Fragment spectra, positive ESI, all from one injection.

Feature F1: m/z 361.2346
- {55.0546, 15} [C4H7+]
- {57.0702, 75} [C4H9+]
- {58.0735, 17}
- {67.0543, 15} [C5H7+]
- {69.0700, 12} [C5H9+]
- {71.0856, 55} [C5H11+]
- {72.0888, 14}
- {81.0699, 23} [C6H9+]
- {83.0855, 14} [C6H11+]
- {85.1012, 26} [C6H13+]
- {86.1044, 11}
- {95.0855, 30} [C7H11+]
- {96.0888, 13}
- {97.1012, 17} [C7H13+]
- {109.1014, 12} [C8H13+]
- {110.1045, 8}
- {123.1170, 7} [C9H15+]
- {267.2680, 8}
- {268.2718, 36}
- {342.3083, 100}
- {343.3109, 21}
- {361.2350, 25} [C20H34NaO4+ (precursor)]
The ion is C20H34NaO4+. Another ion of the same compound would help confirm this. Retention 774 s.

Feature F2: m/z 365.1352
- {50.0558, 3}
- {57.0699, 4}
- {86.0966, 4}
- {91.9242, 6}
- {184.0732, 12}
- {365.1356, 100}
Fragments with one fitting formula: 86.0966 C5H12N+, 57.0699 C4H9+. No confident formula. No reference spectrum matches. Retention 774 s.

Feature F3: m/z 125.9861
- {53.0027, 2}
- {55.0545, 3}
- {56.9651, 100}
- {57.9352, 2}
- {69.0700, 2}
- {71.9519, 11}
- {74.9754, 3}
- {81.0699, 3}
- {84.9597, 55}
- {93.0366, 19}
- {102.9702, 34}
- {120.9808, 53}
Reads as inorganic or metal-containing ion. Retention 775 s.

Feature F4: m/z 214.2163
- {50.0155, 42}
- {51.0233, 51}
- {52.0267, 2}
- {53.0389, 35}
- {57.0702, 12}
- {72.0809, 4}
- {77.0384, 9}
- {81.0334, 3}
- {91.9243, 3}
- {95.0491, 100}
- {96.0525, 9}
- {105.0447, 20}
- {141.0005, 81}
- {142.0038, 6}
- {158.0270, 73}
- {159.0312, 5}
Tentative composition C13H28NO+. Retention 776 s.

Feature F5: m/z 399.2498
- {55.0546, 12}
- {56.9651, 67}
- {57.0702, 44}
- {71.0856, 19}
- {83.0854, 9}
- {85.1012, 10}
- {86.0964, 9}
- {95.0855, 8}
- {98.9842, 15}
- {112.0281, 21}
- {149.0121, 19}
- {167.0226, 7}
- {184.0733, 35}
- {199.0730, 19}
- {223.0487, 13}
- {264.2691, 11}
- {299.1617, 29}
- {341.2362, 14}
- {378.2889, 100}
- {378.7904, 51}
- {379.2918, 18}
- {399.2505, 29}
Fragments with one fitting formula: 95.0855 C7H11+, 86.0964 C5H12N+, 85.1012 C6H13+, 83.0854 C6H11+, 71.0856 C5H11+, 57.0702 C4H9+, 55.0546 C4H7+. No confident formula. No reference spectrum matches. Retention 776 s.

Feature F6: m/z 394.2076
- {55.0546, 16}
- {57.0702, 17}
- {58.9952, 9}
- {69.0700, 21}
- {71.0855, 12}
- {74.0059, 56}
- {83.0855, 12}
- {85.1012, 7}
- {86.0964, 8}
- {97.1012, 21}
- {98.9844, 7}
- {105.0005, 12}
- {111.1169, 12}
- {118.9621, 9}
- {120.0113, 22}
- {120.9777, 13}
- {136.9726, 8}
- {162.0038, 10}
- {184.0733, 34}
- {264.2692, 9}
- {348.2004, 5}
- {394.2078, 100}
Formula candidates: C18H36NO4S2+ (92% of fragment height). The first would be C18H35NO4S2 as [M+H]+. Assuming C18H36NO4S2+: peaks explained: 162.0038 C5H8NOS2+, 136.9726 C3H5O2S2+, 120.9777 C3H5OS2+, 120.0113 C3H6NO2S+, 118.9621 C3H3OS2+, 111.1169 C8H15+, 105.0005 C3H5O2S+, 97.1012 C7H13+, 86.0964 C5H12N+, 85.1012 C6H13+, 83.0855 C6H11+, 74.0059 C2H4NS+, 71.0855 C5H11+, 69.0700 C5H9+, 58.9952 C2H3S+, 57.0702 C4H9+, 55.0546 C4H7+. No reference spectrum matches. Retention 776 s.

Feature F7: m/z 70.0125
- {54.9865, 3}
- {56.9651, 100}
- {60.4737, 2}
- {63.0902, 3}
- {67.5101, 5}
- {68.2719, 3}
Reads as inorganic or metal-containing ion. A better scan would help confirm this. Retention 777 s.

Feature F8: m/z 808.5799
- {57.0701, 11} [C4H9+]
- {60.0810, 2}
- {67.0543, 20} [C5H7+]
- {69.0699, 7} [C5H9+]
- {71.0730, 15}
- {79.0543, 7} [C6H7+]
- {81.0699, 15} [C6H9+]
- {83.0853, 2}
- {86.0964, 74} [C5H12N+]
- {91.0541, 4} [C7H7+]
- {91.9213, 5}
- {93.0700, 4} [C7H9+]
- {95.0855, 12} [C7H11+]
- {104.1068, 4} [C5H14NO+]
- {125.0000, 10}
- {146.9816, 22} [C2H5NaO4P+]
- {184.0732, 29}
- {625.5167, 20}
- {626.5173, 6}
- {749.5068, 21} [C41H75NaO8P+]
- {750.5190, 6}
- {808.5808, 100} [C44H84NNaO8P+ (precursor)]
Ion C44H84NNaO8P+, likely [M+Na]+ of C44H84NO8P; structure open. Class: Glycerophospholipids. Retention 777 s.

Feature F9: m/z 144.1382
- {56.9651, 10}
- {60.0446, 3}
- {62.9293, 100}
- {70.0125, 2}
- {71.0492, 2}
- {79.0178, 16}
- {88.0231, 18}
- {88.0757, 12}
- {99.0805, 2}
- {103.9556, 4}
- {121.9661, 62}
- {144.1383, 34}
The ion is C8H18NO+. A better scan would help confirm this. Some main peaks are unassigned, so the spectrum may be mixed. Retention 778 s.

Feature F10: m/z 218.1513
- {50.0155, 31} [C4H2+•]
- {51.0189, 10}
- {51.0233, 55} [C4H3+]
- {52.0267, 17}
- {53.0390, 38} [C4H5+]
- {54.0423, 6}
- {57.0701, 5} [C4H9+]
- {65.0386, 2}
- {77.0386, 6} [C6H5+]
- {78.0418, 3}
- {95.0491, 100} [C6H7O+]
- {96.0523, 41}
- {97.0557, 4}
- {105.0446, 18}
- {106.0480, 3}
- {141.0004, 27}
- {142.9961, 16}
- {143.9991, 28}
- {160.0229, 14}
- {161.0260, 23}
- {218.1515, 60} [C12H21NNaO+ (precursor)]
Ion C12H21NNaO+, likely [M+Na]+ of C12H21NO; structure open. Another ion of the same compound would help confirm this. Retention 779 s.

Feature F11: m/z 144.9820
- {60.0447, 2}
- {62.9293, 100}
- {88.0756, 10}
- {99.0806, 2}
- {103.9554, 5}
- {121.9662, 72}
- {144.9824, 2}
Reads as inorganic or metal-containing ion. Retention 780 s.

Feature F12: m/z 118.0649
- {50.0155, 35} [C4H2+•]
- {51.0233, 51} [C4H3+]
- {53.0025, 5}
- {53.0389, 25} [C4H5+]
- {58.0654, 16}
- {59.0733, 2}
- {65.0023, 7}
- {77.0386, 16} [C6H5+]
- {81.0333, 2}
- {95.0491, 77}
- {96.0524, 5}
- {105.0447, 15}
- {118.0650, 100} [C8H8N+ (precursor)]
The ion is C8H8N+. Retention 781 s.

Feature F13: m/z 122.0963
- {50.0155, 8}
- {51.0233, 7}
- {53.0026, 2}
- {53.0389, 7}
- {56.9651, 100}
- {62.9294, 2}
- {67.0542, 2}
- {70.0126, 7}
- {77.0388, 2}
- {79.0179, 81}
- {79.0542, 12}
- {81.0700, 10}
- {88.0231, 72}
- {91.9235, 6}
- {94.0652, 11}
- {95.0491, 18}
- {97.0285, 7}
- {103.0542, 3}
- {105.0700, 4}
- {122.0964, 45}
Tentative composition C8H12N+. The call may need more than this one scan. Some main peaks are unassigned, so the spectrum may be mixed. Retention 781 s.

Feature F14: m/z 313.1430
- {65.0387, 17} [C5H5+]
- {91.0542, 100} [C7H7+]
- {92.0576, 6}
- {149.0233, 34} [C8H5O3+]
- {150.0269, 2}
- {205.0857, 3}
[M+H]+ of C19H20O4; probably Benzyl butyl phthalate, CCCCOC(=O)c1ccccc1C(=O)OCc1ccccc1 or a near isomer. Class: Benzene and substituted derivatives. Retention 782 s.
Ranked candidates for C19H20O4 [M+H]+: Benzyl butyl phthalate, CCCCOC(=O)c1ccccc1C(=O)OCc1ccccc1, p=84%; none of these, p=16%

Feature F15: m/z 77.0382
- {50.0155, 48} [C4H2+•]
- {51.0233, 100} [C4H3+]
- {52.0267, 3}
- {53.0026, 5}
- {53.0389, 10}
- {77.0386, 19} [C6H5+ (precursor)]
Tentative composition C6H5+. Retention 783 s.
Ranked candidates for C6H6O [M+H-H2O]+: Phenol, Oc1ccccc1, p=39%; none of these, p=61%

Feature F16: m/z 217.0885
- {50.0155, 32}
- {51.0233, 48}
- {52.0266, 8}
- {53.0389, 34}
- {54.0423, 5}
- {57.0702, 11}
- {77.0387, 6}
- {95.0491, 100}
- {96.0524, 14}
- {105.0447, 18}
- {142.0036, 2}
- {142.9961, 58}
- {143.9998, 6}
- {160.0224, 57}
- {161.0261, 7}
Fragments with one fitting formula: 95.0491 C6H7O+, 57.0702 C4H9+, 53.0389 C4H5+, 51.0233 C4H3+. No confident formula. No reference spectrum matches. Retention 784 s.

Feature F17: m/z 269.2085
- {55.0546, 15} [C4H7+]
- {57.0702, 66} [C4H9+]
- {57.9351, 18}
- {58.0735, 19}
- {67.0542, 22} [C5H7+]
- {68.0577, 10}
- {69.0699, 12} [C5H9+]
- {71.0856, 43} [C5H11+]
- {72.0889, 14}
- {72.9372, 11}
- {81.0699, 21} [C6H9+]
- {82.0730, 12}
- {83.0854, 13} [C6H11+]
- {85.1011, 24} [C6H13+]
- {95.0855, 29} [C7H11+]
- {96.0890, 15}
- {97.1012, 17} [C7H13+]
- {109.1012, 17} [C8H13+]
- {164.9841, 10}
- {188.0001, 22}
- {190.0011, 21}
- {269.2088, 100} [C14H30NaO3+ (precursor)]
Ion C14H30NaO3+, likely [M+Na]+ of C14H30O3; structure open. Retention 784 s.
Ranked candidates for C14H30O3 [M+Na]+: 2-(2-decoxyethoxy)ethanol, CCCCCCCCCCOCCOCCO, p=7%; 1-(trioxidanyl)tetradecane, CCCCCCCCCCCCCCOOO, p=4%; none of these, p=89%

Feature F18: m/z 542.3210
- {55.0544, 2}
- {56.0498, 3}
- {60.0810, 10} [C3H10N+]
- {67.0544, 5} [C5H7+]
- {71.0730, 11}
- {79.0542, 2}
- {81.0698, 2}
- {86.0964, 23} [C5H12N+]
- {104.1070, 100} [C5H14NO+]
- {105.1103, 4}
- {146.9816, 17} [C2H5NaO4P+]
- {337.2727, 4}
- {483.2478, 39} [C23H41NaO7P+]
- {484.2513, 8}
- {542.3220, 62} [C26H50NNaO7P+ (precursor)]
Ion C26H50NNaO7P+, likely [M+Na]+ of C26H50NO7P; structure open. Class: Glycerophospholipids. Retention 784 s.

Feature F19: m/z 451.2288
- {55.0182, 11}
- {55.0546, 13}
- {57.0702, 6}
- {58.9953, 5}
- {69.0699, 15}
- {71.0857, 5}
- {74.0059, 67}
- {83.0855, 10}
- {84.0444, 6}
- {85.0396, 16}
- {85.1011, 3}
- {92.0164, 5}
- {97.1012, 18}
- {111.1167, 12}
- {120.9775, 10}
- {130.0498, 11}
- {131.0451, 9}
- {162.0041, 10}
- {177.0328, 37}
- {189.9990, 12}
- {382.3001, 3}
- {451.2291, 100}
Fragments with one fitting formula: 130.0498 C5H8NO3+, 111.1167 C8H15+, 97.1012 C7H13+, 85.0396 C3H5N2O+, 84.0444 C4H6NO+, 83.0855 C6H11+, 71.0857 C5H11+, 69.0699 C5H9+, 57.0702 C4H9+, 55.0546 C4H7+, 55.0182 C3H3O+. Formula candidates: C20H39N2O5S2+ (100% of fragment height). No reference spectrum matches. Retention 785 s.

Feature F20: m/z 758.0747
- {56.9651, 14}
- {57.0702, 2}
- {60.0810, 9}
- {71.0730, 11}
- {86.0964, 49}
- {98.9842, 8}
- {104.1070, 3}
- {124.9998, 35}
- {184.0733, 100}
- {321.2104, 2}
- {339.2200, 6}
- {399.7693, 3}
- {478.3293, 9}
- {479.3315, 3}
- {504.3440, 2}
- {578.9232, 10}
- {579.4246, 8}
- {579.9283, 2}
Fragments with one fitting formula: 86.0964 C5H12N+, 60.0810 C3H10N+. No confident formula. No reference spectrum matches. Retention 785 s.

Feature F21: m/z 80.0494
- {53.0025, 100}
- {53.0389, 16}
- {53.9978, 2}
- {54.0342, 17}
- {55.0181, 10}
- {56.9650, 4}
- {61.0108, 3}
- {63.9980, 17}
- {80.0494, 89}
The ion is C5H6N+. A better scan would help confirm this. Retention 786 s.

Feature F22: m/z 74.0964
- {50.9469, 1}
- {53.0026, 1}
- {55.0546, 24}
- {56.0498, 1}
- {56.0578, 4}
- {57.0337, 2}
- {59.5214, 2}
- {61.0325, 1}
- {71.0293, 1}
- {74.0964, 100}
Tentative composition C4H12N+. Retention 786 s.

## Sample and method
Source: Homo sapiens
Acquired on: Q Exactive
Material: plasma
Clinical group: first episode psychosis
Title: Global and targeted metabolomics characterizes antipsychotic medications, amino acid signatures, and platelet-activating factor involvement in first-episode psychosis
